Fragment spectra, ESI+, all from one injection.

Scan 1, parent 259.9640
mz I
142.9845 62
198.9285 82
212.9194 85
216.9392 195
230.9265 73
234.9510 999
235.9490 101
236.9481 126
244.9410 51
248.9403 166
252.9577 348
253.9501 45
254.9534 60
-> Reads as inorganic or metal-containing ion. Elutes at 57 s.

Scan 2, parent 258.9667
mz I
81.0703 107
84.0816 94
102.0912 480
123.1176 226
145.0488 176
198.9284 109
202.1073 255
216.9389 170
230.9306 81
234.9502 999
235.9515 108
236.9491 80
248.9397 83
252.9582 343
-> Reads as inorganic or metal-containing ion. Elutes at 164 s.

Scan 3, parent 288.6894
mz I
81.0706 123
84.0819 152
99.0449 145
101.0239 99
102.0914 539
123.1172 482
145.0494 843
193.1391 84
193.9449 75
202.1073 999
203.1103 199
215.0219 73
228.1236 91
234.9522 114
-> No annotation. Elutes at 181 s.

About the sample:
Organism or sample type: Mus musculus
Acquired on: impact
Preparation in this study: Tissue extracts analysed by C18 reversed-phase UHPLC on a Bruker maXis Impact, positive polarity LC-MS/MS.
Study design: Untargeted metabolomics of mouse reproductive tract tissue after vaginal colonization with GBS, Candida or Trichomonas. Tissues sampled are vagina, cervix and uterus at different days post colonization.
Method: C18 RP-UHPLC positive maXis Impact
Material: cervix
Treatment: GBS colonization
MassIVE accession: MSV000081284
